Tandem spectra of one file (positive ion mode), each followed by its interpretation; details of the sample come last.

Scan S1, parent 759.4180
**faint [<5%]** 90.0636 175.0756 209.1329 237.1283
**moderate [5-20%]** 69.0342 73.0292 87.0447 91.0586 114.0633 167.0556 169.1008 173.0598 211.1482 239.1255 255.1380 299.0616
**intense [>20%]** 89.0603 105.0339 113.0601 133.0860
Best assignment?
Formula candidates: C38H63O15+, score 0.25. Small ions: 89.0603 C4H9O2+, 87.0447 C4H7O2+, 73.0292 C3H5O2+. Often a marker: 89.0603 (polyethylene glycol unit); isomers are possible. Elutes at 11.9 min.

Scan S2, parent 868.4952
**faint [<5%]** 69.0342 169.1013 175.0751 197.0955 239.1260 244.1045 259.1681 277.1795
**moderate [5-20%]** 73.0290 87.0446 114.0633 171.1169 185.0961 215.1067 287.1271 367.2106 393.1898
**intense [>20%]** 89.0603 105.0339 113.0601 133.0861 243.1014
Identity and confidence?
Small ions: 89.0603 C4H9O2+, 87.0446 C4H7O2+, 73.0290 C3H5O2+. Often a marker: 89.0603 (polyethylene glycol unit); isomers are possible. Elutes at 11.9 min.

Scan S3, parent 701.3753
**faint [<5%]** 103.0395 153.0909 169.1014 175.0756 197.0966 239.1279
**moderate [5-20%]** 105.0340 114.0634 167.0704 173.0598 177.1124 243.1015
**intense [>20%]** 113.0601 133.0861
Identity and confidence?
Formula candidates: C35H57O14+, score 0.15. Elutes at 11.9 min.

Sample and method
Sample origin: Theonella swinhoei
Acquired on: Q Exactive
Study design: Extracts of whole Theonella swinhoei (yellow chemotype) sponge were compared with two Entotheonella-enriched cell fractions obtained by differential centrifugation. The aim is to link the sponge's polyketides and modified peptides to the Entotheonella symbiont.
Strain: yellow chemotype
Project: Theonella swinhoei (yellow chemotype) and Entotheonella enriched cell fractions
